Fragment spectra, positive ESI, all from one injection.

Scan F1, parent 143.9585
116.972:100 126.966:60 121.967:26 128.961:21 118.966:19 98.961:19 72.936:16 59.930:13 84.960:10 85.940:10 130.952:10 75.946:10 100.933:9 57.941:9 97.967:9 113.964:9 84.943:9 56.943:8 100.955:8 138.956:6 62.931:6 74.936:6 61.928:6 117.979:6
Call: Likely inorganic or metal-containing ion. (p = 0.80). It comes off at 12.3 min.

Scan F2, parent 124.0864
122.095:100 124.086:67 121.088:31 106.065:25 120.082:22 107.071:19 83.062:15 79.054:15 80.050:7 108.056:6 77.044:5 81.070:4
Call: Ion formula C6H10N3+; adduct and structure open. A better scan would help confirm this. Much of the strong signal is not assigned to this ion. It comes off at 12.2 min.

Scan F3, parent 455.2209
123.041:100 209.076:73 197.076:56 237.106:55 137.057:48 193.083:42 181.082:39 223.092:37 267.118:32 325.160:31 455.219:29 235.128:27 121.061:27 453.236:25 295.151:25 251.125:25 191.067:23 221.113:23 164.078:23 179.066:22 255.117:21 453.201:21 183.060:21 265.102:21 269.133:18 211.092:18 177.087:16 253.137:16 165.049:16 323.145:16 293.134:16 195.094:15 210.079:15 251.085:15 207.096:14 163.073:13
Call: Ion C21H36NaO9+, likely [M+Na]+ of C21H36O9; structure open. A better scan would help confirm this. (p = 0.75). It comes off at 11.6 min.
Annotated peaks: 455.219 C21H36NaO9+ (precursor) | 325.160 C15H26NaO6+ | 323.145 C15H24NaO6+ | 293.134 C14H22NaO5+ | 269.133 C12H22NaO5+ | 267.118 C12H20NaO5+ | 265.102 C12H18NaO5+ | 255.117 C11H20NaO5+ | 253.137 C12H22NaO4+ | 237.106 C11H18NaO4+ | 235.128 C12H20NaO3+ | 223.092 C10H16NaO4+ | 221.113 C11H18NaO3+ | 211.092 C9H16NaO4+ | 209.076 C9H14NaO4+ | 197.076 C8H14NaO4+ | 193.083 C9H14NaO3+ | 191.067 C9H12NaO3+ | 181.082 C8H14NaO3+ | 179.066 C8H12NaO3+ | 177.087 C9H14NaO2+ | 137.057 C6H10NaO2+ | 123.041 C5H8NaO2+ | 121.061 C6H10NaO+

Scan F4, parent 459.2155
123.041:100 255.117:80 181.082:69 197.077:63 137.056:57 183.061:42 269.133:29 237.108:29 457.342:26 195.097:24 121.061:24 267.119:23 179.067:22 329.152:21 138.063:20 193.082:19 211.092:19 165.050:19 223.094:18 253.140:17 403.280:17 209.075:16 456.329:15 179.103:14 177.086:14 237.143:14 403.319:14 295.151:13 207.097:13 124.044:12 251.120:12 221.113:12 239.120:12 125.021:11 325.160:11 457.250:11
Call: Best ion formula, uncertain: C20H36NaO10+. This ion alone may not settle the call. (p = 0.69). It comes off at 11.6 min.
Annotated peaks: 295.151 C14H24NaO5+ | 269.133 C12H22NaO5+ | 267.119 C12H20NaO5+ | 255.117 C11H20NaO5+ | 237.143 C12H22NaO3+ | 237.108 C11H18NaO4+ | 221.113 C11H18NaO3+ | 211.092 C9H16NaO4+ | 207.097 C10H16NaO3+ | 197.077 C8H14NaO4+ | 195.097 C9H16NaO3+ | 193.082 C9H14NaO3+ | 183.061 C7H12NaO4+ | 181.082 C8H14NaO3+ | 179.103 C9H16NaO2+ | 179.067 C8H12NaO3+ | 177.086 C9H14NaO2+ | 165.050 C7H10NaO3+ | 137.056 C6H10NaO2+ | 125.021 C4H6NaO3+ | 123.041 C5H8NaO2+ | 121.061 C6H10NaO+

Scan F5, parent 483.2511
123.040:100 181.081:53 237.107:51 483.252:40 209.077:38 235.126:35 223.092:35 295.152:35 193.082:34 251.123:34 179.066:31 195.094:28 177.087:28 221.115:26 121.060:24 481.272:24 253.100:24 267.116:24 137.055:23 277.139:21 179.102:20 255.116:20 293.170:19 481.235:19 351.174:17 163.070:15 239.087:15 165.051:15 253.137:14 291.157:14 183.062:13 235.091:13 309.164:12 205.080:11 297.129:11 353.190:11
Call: Best ion formula, uncertain: C23H40NaO9+. A better scan would help confirm this. (p = 0.69). It comes off at 11.6 min.
Annotated peaks: 483.252 C23H40NaO9+ (precursor) | 353.190 C17H30NaO6+ | 351.174 C17H28NaO6+ | 309.164 C15H26NaO5+ | 293.170 C15H26NaO4+ | 291.157 C15H24NaO4+ | 277.139 C14H22NaO4+ | 267.116 C12H20NaO5+ | 251.123 C12H20NaO4+ | 239.087 C10H16NaO5+ | 237.107 C11H18NaO4+ | 223.092 C10H16NaO4+ | 209.077 C9H14NaO4+ | 193.082 C9H14NaO3+ | 183.062 C7H12NaO4+ | 179.102 C9H16NaO2+ | 179.066 C8H12NaO3+ | 177.087 C9H14NaO2+ | 165.051 C7H10NaO3+ | 123.040 C5H8NaO2+

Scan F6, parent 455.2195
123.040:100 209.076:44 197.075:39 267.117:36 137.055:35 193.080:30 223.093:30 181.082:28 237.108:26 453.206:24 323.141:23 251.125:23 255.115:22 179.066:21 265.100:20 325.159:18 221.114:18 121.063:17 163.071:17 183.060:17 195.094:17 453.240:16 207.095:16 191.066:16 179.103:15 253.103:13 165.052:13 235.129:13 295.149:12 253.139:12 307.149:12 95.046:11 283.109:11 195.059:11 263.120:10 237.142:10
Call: Best ion formula, uncertain: C21H36NaO9+. A better scan would help confirm this. (p = 0.80). It comes off at 11.3 min.
Annotated peaks: 325.159 C15H26NaO6+ | 307.149 C15H24NaO5+ | 295.149 C14H24NaO5+ | 267.117 C12H20NaO5+ | 253.139 C12H22NaO4+ | 253.103 C11H18NaO5+ | 237.108 C11H18NaO4+ | 235.129 C12H20NaO3+ | 223.093 C10H16NaO4+ | 209.076 C9H14NaO4+ | 191.066 C9H12NaO3+ | 181.082 C8H14NaO3+ | 179.103 C9H16NaO2+ | 179.066 C8H12NaO3+ | 165.052 C7H10NaO3+ | 123.040 C5H8NaO2+ | 95.046 C4H8NaO+

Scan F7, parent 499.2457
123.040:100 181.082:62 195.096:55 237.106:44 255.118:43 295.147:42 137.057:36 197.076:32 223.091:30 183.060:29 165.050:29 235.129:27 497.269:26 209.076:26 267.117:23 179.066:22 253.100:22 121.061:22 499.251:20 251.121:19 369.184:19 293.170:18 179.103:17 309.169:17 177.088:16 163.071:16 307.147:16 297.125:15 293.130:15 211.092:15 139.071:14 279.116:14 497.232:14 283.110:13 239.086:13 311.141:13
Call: Best ion formula, uncertain: C23H40NaO10+. A better scan would help confirm this. (p = 0.67). It comes off at 11.5 min.
Annotated peaks: 499.251 C23H40NaO10+ (precursor) | 369.184 C17H30NaO7+ | 295.147 C14H24NaO5+ | 293.170 C15H26NaO4+ | 237.106 C11H18NaO4+ | 235.129 C12H20NaO3+ | 223.091 C10H16NaO4+ | 211.092 C9H16NaO4+ | 209.076 C9H14NaO4+ | 197.076 C8H14NaO4+ | 181.082 C8H14NaO3+ | 179.103 C9H16NaO2+ | 179.066 C8H12NaO3+ | 177.088 C9H14NaO2+ | 163.071 C8H12NaO2+ | 139.071 C6H12NaO2+ | 137.057 C6H10NaO2+ | 123.040 C5H8NaO2+ | 121.061 C6H10NaO+

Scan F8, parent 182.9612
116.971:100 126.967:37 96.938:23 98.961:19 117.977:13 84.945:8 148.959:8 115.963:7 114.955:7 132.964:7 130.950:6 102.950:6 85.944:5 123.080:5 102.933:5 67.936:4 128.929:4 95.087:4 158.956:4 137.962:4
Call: Likely inorganic or metal-containing ion. (p = 0.80). It comes off at 12.2 min.

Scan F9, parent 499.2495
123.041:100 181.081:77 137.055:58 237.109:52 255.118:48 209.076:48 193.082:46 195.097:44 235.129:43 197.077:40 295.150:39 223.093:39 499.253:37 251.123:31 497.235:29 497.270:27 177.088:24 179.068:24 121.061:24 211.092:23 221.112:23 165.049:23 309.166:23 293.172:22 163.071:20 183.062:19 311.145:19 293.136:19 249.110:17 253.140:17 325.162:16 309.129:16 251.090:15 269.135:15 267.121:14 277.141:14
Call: Best ion formula, uncertain: C23H40NaO10+. A better scan would help confirm this. (p = 0.73). It comes off at 12.0 min.
Annotated peaks: 499.253 C23H40NaO10+ (precursor) | 309.129 C14H22NaO6+ | 295.150 C14H24NaO5+ | 293.136 C14H22NaO5+ | 277.141 C14H22NaO4+ | 253.140 C12H22NaO4+ | 251.123 C12H20NaO4+ | 235.129 C12H20NaO3+ | 223.093 C10H16NaO4+ | 221.112 C11H18NaO3+ | 211.092 C9H16NaO4+ | 209.076 C9H14NaO4+ | 197.077 C8H14NaO4+ | 195.097 C9H16NaO3+ | 193.082 C9H14NaO3+ | 183.062 C7H12NaO4+ | 181.081 C8H14NaO3+ | 177.088 C9H14NaO2+ | 163.071 C8H12NaO2+ | 137.055 C6H10NaO2+ | 123.041 C5H8NaO2+ | 121.061 C6H10NaO+

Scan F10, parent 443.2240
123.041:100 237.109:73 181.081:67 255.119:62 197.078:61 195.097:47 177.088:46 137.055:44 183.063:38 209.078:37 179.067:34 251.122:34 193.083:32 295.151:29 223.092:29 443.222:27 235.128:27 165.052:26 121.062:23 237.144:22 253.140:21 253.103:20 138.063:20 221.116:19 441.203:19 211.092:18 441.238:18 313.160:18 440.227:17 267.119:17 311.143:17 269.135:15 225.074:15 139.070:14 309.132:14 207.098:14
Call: Best ion formula, uncertain: C20H36NaO9+. This ion alone may not settle the call. (p = 0.72). It comes off at 12.1 min.
Annotated peaks: 443.222 C20H36NaO9+ (precursor) | 311.143 C14H24NaO6+ | 309.132 C14H22NaO6+ | 295.151 C14H24NaO5+ | 267.119 C12H20NaO5+ | 253.103 C11H18NaO5+ | 237.144 C12H22NaO3+ | 235.128 C12H20NaO3+ | 223.092 C10H16NaO4+ | 221.116 C13H17O3+ | 211.092 C9H16NaO4+ | 207.098 C10H16NaO3+ | 197.078 C8H14NaO4+ | 195.097 C9H16NaO3+ | 181.081 C8H14NaO3+ | 179.067 C8H12NaO3+ | 177.088 C9H14NaO2+ | 137.055 C6H10NaO2+ | 123.041 C5H8NaO2+ | 121.062 C6H10NaO+

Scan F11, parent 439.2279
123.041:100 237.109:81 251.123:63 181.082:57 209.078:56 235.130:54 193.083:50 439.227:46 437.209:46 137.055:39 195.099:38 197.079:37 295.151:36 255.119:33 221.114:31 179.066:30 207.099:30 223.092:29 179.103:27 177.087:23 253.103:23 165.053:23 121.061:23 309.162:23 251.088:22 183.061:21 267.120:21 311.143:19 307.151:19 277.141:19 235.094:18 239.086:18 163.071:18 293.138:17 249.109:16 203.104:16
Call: Candidate ion formulas, none certain: C21H36NaO8+ (100% of fragment height). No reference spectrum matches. It comes off at 12.1 min.

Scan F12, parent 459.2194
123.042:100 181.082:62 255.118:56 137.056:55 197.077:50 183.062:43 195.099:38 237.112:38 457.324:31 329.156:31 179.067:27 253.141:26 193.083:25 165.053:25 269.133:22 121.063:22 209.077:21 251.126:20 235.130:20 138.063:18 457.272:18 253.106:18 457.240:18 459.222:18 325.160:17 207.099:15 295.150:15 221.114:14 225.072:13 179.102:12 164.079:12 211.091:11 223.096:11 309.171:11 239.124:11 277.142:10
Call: Candidate ion formulas, none certain: C20H36NaO10+ (95% of fragment height). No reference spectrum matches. It comes off at 12.1 min.

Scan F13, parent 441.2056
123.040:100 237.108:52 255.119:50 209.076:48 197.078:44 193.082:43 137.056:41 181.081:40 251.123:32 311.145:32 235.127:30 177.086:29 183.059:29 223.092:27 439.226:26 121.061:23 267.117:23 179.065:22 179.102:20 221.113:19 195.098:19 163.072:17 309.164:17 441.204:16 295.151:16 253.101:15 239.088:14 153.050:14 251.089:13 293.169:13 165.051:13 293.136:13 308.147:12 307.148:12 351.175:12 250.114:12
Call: Ion C20H34NaO9+, likely [M+Na]+ of C20H34O9; structure open. A better scan would help confirm this. (p = 0.72). It comes off at 11.7 min.
Annotated peaks: 441.204 C20H34NaO9+ (precursor) | 309.164 C15H26NaO5+ | 307.148 C15H24NaO5+ | 295.151 C14H24NaO5+ | 293.169 C15H26NaO4+ | 293.136 C14H22NaO5+ | 267.117 C12H20NaO5+ | 253.101 C11H18NaO5+ | 251.123 C12H20NaO4+ | 251.089 C11H16NaO5+ | 239.088 C10H16NaO5+ | 237.108 C11H18NaO4+ | 223.092 C10H16NaO4+ | 221.113 C11H18NaO3+ | 209.076 C9H14NaO4+ | 197.078 C8H14NaO4+ | 195.098 C9H16NaO3+ | 193.082 C9H14NaO3+ | 181.081 C8H14NaO3+ | 179.102 C9H16NaO2+ | 165.051 C7H10NaO3+ | 163.072 C8H12NaO2+ | 137.056 C6H10NaO2+ | 123.040 C5H8NaO2+ | 121.061 C6H10NaO+

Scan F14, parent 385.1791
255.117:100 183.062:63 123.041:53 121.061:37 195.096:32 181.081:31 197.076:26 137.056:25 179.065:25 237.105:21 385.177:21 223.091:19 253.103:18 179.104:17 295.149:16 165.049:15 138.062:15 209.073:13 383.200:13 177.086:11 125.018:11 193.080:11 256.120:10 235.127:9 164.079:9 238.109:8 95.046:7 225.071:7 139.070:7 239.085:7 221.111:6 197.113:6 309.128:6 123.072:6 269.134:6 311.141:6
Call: Best ion formula, uncertain: C17H30NaO8+. (p = 0.60). It comes off at 11.4 min.
Annotated peaks: 385.177 C17H30NaO8+ (precursor) | 309.128 C14H22NaO6+ loss of C3H8O2 | 295.149 C14H24NaO5+ loss of C3H6O3 | 255.117 C11H20NaO5+ | 253.103 C11H18NaO5+ | 225.071 C9H14NaO5+ | 197.113 C9H18NaO3+ | 197.076 C8H14NaO4+ | 183.062 C7H12NaO4+ | 181.081 C8H14NaO3+ | 179.104 C9H16NaO2+ | 177.086 C9H14NaO2+ | 137.056 C6H10NaO2+ | 123.041 C5H8NaO2+ | 121.061 C6H10NaO+ | 95.046 C4H8NaO+

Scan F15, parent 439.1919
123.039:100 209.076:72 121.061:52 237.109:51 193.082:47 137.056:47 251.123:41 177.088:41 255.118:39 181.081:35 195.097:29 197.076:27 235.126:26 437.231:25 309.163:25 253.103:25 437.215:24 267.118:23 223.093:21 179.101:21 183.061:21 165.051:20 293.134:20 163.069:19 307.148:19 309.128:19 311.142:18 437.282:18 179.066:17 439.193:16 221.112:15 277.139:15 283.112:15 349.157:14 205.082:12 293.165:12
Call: Mass differences fit C5H8O4 to 307.148, C6H10O4 to 293.134, C6H10O5 to 277.139. Formula: undetermined. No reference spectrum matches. It comes off at 11.4 min.

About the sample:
Species: Mus musculus
Acquired on: maXis
Preparation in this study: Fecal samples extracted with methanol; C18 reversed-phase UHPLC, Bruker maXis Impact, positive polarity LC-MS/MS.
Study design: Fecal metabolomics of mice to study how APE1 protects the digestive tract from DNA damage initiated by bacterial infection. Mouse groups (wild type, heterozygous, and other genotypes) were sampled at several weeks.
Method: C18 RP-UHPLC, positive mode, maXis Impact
Material: feces
Extract: methanol
Data set: SEED Mouse Fecal
Tags: mouse, fecal, SEED
